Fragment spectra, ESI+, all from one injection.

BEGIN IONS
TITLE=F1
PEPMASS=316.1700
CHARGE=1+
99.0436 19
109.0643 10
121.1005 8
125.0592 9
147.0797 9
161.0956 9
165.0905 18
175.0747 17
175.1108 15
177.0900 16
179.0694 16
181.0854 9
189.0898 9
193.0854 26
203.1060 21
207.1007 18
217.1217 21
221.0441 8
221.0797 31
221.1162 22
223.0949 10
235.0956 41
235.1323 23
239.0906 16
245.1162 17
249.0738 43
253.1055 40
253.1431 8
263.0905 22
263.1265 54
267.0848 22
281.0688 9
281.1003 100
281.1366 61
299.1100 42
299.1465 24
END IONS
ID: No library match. Formula: undetermined. By mass alone: 165.0905 C10H13O2+, 125.0592 C7H9O2+, 121.1005 C9H13+, 109.0643 C7H9O+, 99.0436 C5H7O2+. RT = 278 s

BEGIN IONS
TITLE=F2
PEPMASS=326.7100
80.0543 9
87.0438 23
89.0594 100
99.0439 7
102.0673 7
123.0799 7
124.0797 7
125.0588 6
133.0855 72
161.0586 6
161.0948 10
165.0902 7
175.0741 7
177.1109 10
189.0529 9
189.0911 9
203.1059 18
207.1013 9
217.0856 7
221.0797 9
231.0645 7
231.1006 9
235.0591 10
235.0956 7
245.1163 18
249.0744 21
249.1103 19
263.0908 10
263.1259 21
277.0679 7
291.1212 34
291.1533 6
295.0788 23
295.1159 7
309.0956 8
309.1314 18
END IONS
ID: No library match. Formula: undetermined. By mass alone: 125.0588 C7H9O2+, 123.0799 C8H11O+, 99.0439 C5H7O2+, 89.0594 C4H9O2+, 87.0438 C4H7O2+. Possible markers: 89.0594 (polyethylene glycol unit). RT = 283 s

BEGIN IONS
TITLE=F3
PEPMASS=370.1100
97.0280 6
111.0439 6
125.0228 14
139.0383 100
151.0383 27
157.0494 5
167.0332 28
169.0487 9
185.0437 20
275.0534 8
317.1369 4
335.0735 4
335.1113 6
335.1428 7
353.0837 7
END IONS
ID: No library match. Tentative formulas, best first: C14H21NNaO9+, score 0.08. By mass alone: 169.0487 C8H9O4+, 139.0383 C7H7O3+, 125.0228 C6H5O3+, 111.0439 C6H7O2+, 97.0280 C5H5O2+. RT = 290 s

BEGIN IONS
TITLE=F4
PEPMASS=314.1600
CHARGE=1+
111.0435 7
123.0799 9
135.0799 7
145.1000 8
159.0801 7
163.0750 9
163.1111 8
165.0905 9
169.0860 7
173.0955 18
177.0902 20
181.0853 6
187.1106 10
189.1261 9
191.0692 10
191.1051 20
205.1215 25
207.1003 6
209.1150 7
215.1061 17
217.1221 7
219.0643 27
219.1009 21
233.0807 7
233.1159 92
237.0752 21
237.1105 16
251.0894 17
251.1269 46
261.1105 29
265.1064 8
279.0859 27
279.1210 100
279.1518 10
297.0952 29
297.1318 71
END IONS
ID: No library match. Formula: undetermined. By mass alone: 165.0905 C10H13O2+, 163.1111 C11H15O+, 145.1000 C11H13+, 135.0799 C9H11O+, 123.0799 C8H11O+, 111.0435 C6H7O2+. RT = 291 s

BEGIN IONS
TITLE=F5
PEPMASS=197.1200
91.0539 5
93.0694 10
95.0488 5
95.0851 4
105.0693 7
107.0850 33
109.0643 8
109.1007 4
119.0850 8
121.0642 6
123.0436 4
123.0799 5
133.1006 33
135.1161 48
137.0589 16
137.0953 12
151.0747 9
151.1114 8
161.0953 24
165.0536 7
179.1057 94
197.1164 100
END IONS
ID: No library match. Formula: undetermined. RT = 294 s

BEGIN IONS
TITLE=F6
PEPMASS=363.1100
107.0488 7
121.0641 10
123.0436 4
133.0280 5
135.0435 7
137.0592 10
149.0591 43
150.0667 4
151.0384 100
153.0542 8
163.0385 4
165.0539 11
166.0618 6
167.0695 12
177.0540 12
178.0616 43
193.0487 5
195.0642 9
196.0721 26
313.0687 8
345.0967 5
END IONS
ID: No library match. Formula: undetermined. By mass alone: 153.0542 C8H9O3+, 137.0592 C8H9O2+, 121.0641 C8H9O+, 107.0488 C7H7O+. RT = 295 s

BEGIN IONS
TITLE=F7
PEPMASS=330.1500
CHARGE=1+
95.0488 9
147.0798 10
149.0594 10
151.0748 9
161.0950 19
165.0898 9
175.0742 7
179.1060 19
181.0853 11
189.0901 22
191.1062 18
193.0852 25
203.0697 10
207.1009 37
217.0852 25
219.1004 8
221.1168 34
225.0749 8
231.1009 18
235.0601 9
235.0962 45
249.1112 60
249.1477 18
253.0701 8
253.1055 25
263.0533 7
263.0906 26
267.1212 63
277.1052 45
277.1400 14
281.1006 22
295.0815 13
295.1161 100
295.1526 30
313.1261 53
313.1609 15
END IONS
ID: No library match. Formula: undetermined. By mass alone: 151.0748 C9H11O2+, 95.0488 C6H7O+. RT = 296 s

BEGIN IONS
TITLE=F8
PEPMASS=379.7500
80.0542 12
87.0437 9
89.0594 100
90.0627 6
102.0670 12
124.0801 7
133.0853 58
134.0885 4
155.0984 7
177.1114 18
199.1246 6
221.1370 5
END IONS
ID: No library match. Formula: undetermined. By mass alone: 133.0853 C6H13O3+, 89.0594 C4H9O2+, 87.0437 C4H7O2+. Possible markers: 133.0853 (polyethylene glycol unit), 89.0594 (polyethylene glycol unit). RT = 296 s

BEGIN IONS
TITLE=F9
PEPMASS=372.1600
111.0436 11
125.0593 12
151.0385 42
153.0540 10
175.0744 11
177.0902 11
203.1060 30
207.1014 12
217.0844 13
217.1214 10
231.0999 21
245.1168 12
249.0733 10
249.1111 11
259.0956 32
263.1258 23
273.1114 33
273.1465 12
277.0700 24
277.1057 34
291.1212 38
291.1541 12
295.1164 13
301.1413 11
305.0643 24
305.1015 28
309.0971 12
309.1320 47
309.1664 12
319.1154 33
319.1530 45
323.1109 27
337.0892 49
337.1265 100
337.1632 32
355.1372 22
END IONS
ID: Reads as calcium adduct ion (CaC17H31NO3Cl+). RT = 300 s

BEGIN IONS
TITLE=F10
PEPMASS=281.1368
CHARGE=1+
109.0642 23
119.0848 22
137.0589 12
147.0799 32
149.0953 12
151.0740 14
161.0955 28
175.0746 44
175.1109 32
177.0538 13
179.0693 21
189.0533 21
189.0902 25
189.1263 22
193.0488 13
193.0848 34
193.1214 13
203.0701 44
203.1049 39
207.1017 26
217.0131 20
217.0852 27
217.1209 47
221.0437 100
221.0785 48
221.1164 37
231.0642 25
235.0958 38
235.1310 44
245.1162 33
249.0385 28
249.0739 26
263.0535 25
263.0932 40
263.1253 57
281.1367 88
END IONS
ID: C15H21O5+; most likely C15H20O5 as [M+H]+. No structure assigned. RT = 308 s.
Fragment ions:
- 109.0642: C7H9O+
- 119.0848: C9H11+
- 137.0589: C8H9O2+
- 147.0799: C10H11O+
- 149.0953: C10H13O+
- 151.0740: C9H11O2+
- 161.0955: C11H13O+
- 175.0746: C11H11O2+
- 175.1109: C12H15O+
- 177.0538: C10H9O3+
- 179.0693: C10H11O3+
- 189.0902: C12H13O2+
- 189.1263: C13H17O+
- 193.0488: C10H9O4+
- 193.0848: C11H13O3+
- 193.1214: C12H17O2+
- 203.0701: C12H11O3+
- 203.1049: C13H15O2+
- 217.0852: C13H13O3+
- 217.1209: C14H17O2+
- 221.1164: C13H17O3+
- 235.0958: C13H15O4+
- 235.1310: C14H19O3+
- 245.1162: C15H17O3+
- 281.1367: precursor

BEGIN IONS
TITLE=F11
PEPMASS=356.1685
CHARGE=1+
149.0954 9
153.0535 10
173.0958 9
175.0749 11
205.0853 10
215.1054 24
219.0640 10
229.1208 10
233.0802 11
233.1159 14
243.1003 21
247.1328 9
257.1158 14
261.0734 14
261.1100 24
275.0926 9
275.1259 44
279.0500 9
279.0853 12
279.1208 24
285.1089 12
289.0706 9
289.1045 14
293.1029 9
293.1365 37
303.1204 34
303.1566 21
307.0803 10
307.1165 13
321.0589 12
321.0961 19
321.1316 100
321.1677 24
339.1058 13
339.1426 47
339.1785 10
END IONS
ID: Reads as calcium adduct ion (CaC13H32O8+). RT = 311 s

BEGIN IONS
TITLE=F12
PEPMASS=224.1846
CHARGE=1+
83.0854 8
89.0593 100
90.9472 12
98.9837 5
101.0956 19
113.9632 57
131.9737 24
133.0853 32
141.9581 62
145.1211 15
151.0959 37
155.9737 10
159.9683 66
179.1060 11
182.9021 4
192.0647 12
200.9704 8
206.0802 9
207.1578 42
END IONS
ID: [M+NH4]+ of C10H22O4: Triethylene glycol monobutyl ether, CCCCOCCOCCOCCO. Some main peaks are unassigned, so the spectrum may be mixed. RT = 316 s

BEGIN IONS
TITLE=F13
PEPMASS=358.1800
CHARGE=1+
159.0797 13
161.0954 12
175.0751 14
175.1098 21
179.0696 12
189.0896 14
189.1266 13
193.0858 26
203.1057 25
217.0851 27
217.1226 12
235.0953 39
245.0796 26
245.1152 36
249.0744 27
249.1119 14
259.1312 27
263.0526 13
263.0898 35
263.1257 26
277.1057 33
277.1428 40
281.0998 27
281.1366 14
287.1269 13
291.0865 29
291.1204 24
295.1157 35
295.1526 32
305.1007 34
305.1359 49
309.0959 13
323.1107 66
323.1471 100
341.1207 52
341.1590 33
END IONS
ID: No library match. Formula: undetermined. RT = 316 s

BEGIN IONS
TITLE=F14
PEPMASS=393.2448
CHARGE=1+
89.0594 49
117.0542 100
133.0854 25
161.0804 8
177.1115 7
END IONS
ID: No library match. Formula: undetermined. By mass alone: 161.0804 C7H13O4+, 133.0854 C6H13O3+, 117.0542 C5H9O3+, 89.0594 C4H9O2+. Possible markers: 133.0854 (polyethylene glycol unit), 89.0594 (polyethylene glycol unit). RT = 334 s

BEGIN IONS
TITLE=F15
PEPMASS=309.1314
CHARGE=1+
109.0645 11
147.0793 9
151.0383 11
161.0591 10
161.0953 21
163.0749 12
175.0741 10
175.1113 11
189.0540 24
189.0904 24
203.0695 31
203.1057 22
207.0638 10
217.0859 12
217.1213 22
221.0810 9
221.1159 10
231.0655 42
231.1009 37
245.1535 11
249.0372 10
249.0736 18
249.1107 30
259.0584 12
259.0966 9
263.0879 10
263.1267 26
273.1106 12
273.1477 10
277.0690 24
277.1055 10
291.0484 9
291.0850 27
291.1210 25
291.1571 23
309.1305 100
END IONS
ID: Tentative composition C16H21O6+. RT = 346 s.
Fragment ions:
- 109.0645: C7H9O+
- 147.0793: C10H11O+
- 151.0383: C8H7O3+
- 161.0591: C10H9O2+
- 161.0953: C11H13O+
- 163.0749: C10H11O2+
- 175.0741: C11H11O2+
- 175.1113: C12H15O+
- 189.0540: C11H9O3+
- 189.0904: C12H13O2+
- 203.0695: C12H11O3+
- 203.1057: C13H15O2+
- 207.0638: C11H11O4+
- 217.0859: C13H13O3+
- 217.1213: C14H17O2+
- 221.1159: C13H17O3+
- 231.1009: C14H15O3+
- 249.1107: C14H17O4+
- 263.1267: C15H19O4+
- 273.1106: C16H17O4+
- 277.1055: C15H17O5+
- 291.1210: C16H19O5+
- 309.1305: precursor

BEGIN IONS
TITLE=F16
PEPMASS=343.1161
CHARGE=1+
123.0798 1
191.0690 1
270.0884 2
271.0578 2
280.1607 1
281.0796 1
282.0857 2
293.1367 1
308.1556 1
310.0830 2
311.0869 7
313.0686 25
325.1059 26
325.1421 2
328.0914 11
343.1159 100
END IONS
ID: C19H19O6+; most likely C19H18O6 as [M+H]+. No structure assigned. RT = 403 s.
Structure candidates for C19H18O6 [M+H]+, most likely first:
- zapotin, COc1cccc(OC)c1-c1cc(=O)c2c(OC)c(OC)ccc2o1, p=4%
- Scutellarein tetramethyl ether, COc1ccc(-c2cc(=O)c3c(OC)c(OC)c(OC)cc3o2)cc1, p=4%
- 6-Demethoxytangeretin, COc1ccc(-c2cc(=O)c3c(OC)cc(OC)c(OC)c3o2)cc1, p=3%
- something else, p=89%
Fragment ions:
- 123.0798: C8H11O+
- 191.0690: C11H11O3+
- 281.0796: C17H13O4+
- 313.0686: C17H13O6+
- 325.1059: C19H17O5+
- 343.1159: precursor

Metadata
Source given for the study: environmental samples
Mass spectrometer: Q Exactive
Preparation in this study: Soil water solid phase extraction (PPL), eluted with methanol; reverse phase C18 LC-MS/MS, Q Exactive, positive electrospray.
This injection: extract: solid phase extraction (PPL), methanol; method: C18 reverse phase, positive mode, Q Exactive; material: soil dissolved organic matter
Data set: Soil DOM
Repository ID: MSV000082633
